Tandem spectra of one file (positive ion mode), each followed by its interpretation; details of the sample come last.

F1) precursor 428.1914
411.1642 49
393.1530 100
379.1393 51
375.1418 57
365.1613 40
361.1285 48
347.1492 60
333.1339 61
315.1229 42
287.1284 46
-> Likely formula C20H26O9 ([M+NH4]+, ion C20H30NO9+). Confidence 0.94. Eluted at 5.7 min.
Assigned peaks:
- 287.1284 C17H19O4+
- 315.1229 C18H19O5+
- 333.1339 C18H21O6+ (loss of C2H9NO3)
- 347.1492 C19H23O6+ (loss of CH7NO3)
- 361.1285 C19H21O7+ (loss of CH9NO2)
- 379.1393 C19H23O8+ (loss of CH7NO)
- 411.1642 C20H27O9+ (loss of NH3)

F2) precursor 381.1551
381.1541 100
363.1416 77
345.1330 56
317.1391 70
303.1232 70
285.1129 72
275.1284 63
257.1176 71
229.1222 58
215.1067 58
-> Likely formula C19H24O8 ([M+H]+, ion C19H25O8+). Confidence 0.93. Eluted at 5.7 min.
Assigned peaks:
- 215.1067 C14H15O2+
- 229.1222 C15H17O2+
- 257.1176 C16H17O3+
- 275.1284 C16H19O4+
- 285.1129 C17H17O4+ (loss of C2H8O4)
- 303.1232 C17H19O5+ (loss of C2H6O3)
- 317.1391 C18H21O5+ (loss of CH2O2 + H2O)
- 345.1330 C19H21O6+ (loss of 2 H2O)
- 381.1541 C19H25O8+ (precursor)

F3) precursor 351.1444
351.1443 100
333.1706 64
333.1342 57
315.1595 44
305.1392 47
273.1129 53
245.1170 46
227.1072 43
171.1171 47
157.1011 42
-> Likely formula C18H22O7 ([M+H]+, ion C18H23O7+). Confidence 0.89. Eluted at 5.7 min.
Assigned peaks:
- 157.1011 C12H13+
- 171.1171 C13H15+
- 227.1072 C15H15O2+
- 245.1170 C15H17O3+
- 273.1129 C16H17O4+ (loss of C2H6O3)
- 305.1392 C17H21O5+ (loss of CH2O2)
- 333.1342 C18H21O6+ (loss of H2O)
- 351.1443 C18H23O7+ (precursor)

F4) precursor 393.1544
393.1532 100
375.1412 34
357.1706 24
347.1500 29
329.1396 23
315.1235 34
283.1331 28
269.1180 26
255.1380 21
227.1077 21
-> Likely formula C20H24O8 ([M+H]+, ion C20H25O8+). Confidence 0.83. Eluted at 5.7 min.
Assigned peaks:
- 227.1077 C15H15O2+
- 255.1380 C17H19O2+
- 269.1180 C17H17O3+
- 283.1331 C18H19O3+
- 315.1235 C18H19O5+ (loss of C2H6O3)
- 347.1500 C19H23O6+ (loss of CH2O2)
- 393.1532 C20H25O8+ (precursor)
Candidates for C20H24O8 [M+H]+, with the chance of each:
- 0.07 COC(=O)C(C)C1OC(=O)C=C2C1C(O)C1OC(=O)C3(C)CC4OC4C2(C)C13 (in silico)
- 0.04 CC1C(=O)OC2CC34C5CC(C(C)(C)C)C36C(OC(=O)C6O)OC4(C(=O)O5)C21
- 0.89 none of these

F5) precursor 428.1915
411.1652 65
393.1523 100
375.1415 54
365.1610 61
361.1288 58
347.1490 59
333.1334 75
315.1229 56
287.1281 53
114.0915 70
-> Composition C20H30NO9+; not identified further. Confidence 1.00. Eluted at 5.8 min.
Assigned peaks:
- 287.1281 C17H19O4+
- 315.1229 C18H19O5+
- 333.1334 C18H21O6+ (loss of C2H9NO3)
- 347.1490 C19H23O6+ (loss of CH7NO3)
- 361.1288 C19H21O7+ (loss of CH9NO2)
- 411.1652 C20H27O9+ (loss of NH3)

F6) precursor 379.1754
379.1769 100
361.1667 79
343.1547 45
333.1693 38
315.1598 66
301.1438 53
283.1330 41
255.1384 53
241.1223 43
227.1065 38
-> Likely formula C20H26O7 ([M+H]+, ion C20H27O7+). Confidence 0.88. Eluted at 5.8 min.
Assigned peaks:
- 227.1065 C15H15O2+
- 241.1223 C16H17O2+
- 255.1384 C17H19O2+
- 283.1330 C18H19O3+ (loss of C2H8O4)
- 301.1438 C18H21O4+ (loss of C2H6O3)
- 315.1598 C19H23O4+ (loss of CH2O2 + H2O)
- 333.1693 C19H25O5+ (loss of CH2O2)
- 343.1547 C20H23O5+ (loss of 2 H2O)
- 379.1769 C20H27O7+ (precursor)

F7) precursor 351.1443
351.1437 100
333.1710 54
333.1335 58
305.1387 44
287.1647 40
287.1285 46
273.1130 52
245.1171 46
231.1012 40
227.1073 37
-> Likely formula C18H22O7 ([M+H]+, ion C18H23O7+). Confidence 0.89. Eluted at 5.8 min.
Assigned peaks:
- 227.1073 C15H15O2+
- 231.1012 C14H15O3+
- 245.1171 C15H17O3+
- 273.1130 C16H17O4+ (loss of C2H6O3)
- 287.1285 C17H19O4+ (loss of CH2O2 + H2O)
- 305.1387 C17H21O5+ (loss of CH2O2)
- 333.1335 C18H21O6+ (loss of H2O)
- 351.1437 C18H23O7+ (precursor)

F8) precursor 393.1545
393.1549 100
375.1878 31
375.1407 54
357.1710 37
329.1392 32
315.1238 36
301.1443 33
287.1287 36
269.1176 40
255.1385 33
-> Likely formula C20H24O8 ([M+H]+, ion C20H25O8+). Confidence 0.89. Eluted at 5.8 min.
Assigned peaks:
- 255.1385 C17H19O2+
- 269.1176 C17H17O3+
- 287.1287 C17H19O4+
- 301.1443 C18H21O4+ (loss of C2H4O4)
- 315.1238 C18H19O5+ (loss of C2H6O3)
- 329.1392 C19H21O5+ (loss of CH2O2 + H2O)
- 393.1549 C20H25O8+ (precursor)

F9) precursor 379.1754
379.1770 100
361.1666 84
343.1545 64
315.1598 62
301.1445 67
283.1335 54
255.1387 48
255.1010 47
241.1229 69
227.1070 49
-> Likely formula C20H26O7 ([M+H]+, ion C20H27O7+). Confidence 0.96. Eluted at 5.9 min.
Assigned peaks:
- 227.1070 C15H15O2+
- 241.1229 C16H17O2+
- 255.1387 C17H19O2+
- 283.1335 C18H19O3+ (loss of C2H8O4)
- 301.1445 C18H21O4+ (loss of C2H6O3)
- 315.1598 C19H23O4+ (loss of CH2O2 + H2O)
- 343.1545 C20H23O5+ (loss of 2 H2O)
- 379.1770 C20H27O7+ (precursor)

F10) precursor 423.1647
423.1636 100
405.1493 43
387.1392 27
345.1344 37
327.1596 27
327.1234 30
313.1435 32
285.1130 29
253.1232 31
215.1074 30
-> Likely formula C21H26O9 ([M+H]+, ion C21H27O9+). Class: Prenol lipids. Confidence 0.84. Eluted at 5.9 min.
Assigned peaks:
- 215.1074 C14H15O2+
- 253.1232 C17H17O2+
- 285.1130 C17H17O4+
- 313.1435 C19H21O4+
- 327.1234 C19H19O5+ (loss of C2H8O4)
- 327.1596 C20H23O4+ (loss of CH4O5)
- 345.1344 C19H21O6+ (loss of C2H6O3)
- 423.1636 C21H27O9+ (precursor)

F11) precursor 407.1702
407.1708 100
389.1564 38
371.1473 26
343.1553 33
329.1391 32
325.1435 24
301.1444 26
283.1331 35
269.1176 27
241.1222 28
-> Likely formula C21H26O8 ([M+H]+, ion C21H27O8+). Confidence 0.90. Eluted at 5.9 min.
Assigned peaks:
- 241.1222 C16H17O2+
- 269.1176 C17H17O3+
- 283.1331 C18H19O3+
- 301.1444 C18H21O4+
- 325.1435 C20H21O4+ (loss of CH6O4)
- 329.1391 C19H21O5+ (loss of C2H6O3)
- 407.1708 C21H27O8+ (precursor)

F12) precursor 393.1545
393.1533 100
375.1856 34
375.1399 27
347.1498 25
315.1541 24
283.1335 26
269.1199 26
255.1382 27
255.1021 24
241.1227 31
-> Likely formula C20H24O8 ([M+H]+, ion C20H25O8+). A better scan would help confirm this. Confidence 0.82. Eluted at 5.9 min.
Assigned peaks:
- 241.1227 C16H17O2+
- 255.1021 C16H15O3+
- 255.1382 C17H19O2+
- 283.1335 C18H19O3+
- 347.1498 C19H23O6+ (loss of CH2O2)
- 393.1533 C20H25O8+ (precursor)

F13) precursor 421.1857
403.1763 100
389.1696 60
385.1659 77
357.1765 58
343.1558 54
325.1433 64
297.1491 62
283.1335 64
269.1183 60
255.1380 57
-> Likely formula C22H28O8 ([M+H]+, ion C22H29O8+). Confidence 0.84. Eluted at 6.0 min.
Assigned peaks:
- 255.1380 C17H19O2+
- 283.1335 C18H19O3+
- 297.1491 C19H21O3+
- 325.1433 C20H21O4+ (loss of C2H8O4)
- 385.1659 C22H25O6+ (loss of 2 H2O)
- 403.1763 C22H27O7+ (loss of H2O)

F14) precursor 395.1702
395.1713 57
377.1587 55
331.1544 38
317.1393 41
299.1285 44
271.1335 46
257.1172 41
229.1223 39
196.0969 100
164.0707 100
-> Likely formula C20H26O8 ([M+H]+, ion C20H27O8+). Confidence 0.97. Eluted at 6.1 min.
Assigned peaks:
- 229.1223 C15H17O2+
- 257.1172 C16H17O3+
- 271.1335 C17H19O3+
- 299.1285 C18H19O4+ (loss of C2H8O4)
- 317.1393 C18H21O5+ (loss of C2H6O3)
- 331.1544 C19H23O5+ (loss of CH2O2 + H2O)
- 377.1587 C20H25O7+ (loss of H2O)
- 395.1713 C20H27O8+ (precursor)

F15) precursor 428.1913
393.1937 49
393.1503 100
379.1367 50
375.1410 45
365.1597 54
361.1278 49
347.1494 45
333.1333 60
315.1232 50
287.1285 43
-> Likely formula C20H26O9 ([M+NH4]+, ion C20H30NO9+). Confidence 0.97. Eluted at 6.1 min.
Assigned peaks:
- 287.1285 C17H19O4+
- 315.1232 C18H19O5+
- 333.1333 C18H21O6+ (loss of C2H9NO3)
- 347.1494 C19H23O6+ (loss of CH7NO3)
- 361.1278 C19H21O7+ (loss of CH9NO2)
- 365.1597 C19H25O7+ (loss of CH5NO2)

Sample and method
Source given for the study: environmental samples
MS platform: Q Exactive
Preparation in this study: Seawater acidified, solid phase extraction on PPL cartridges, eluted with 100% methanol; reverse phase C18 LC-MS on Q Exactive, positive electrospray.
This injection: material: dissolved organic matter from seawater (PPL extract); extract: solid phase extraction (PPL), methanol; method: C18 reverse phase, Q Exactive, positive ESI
Dataset: Lab ETNP 2017 and 2018
Accession: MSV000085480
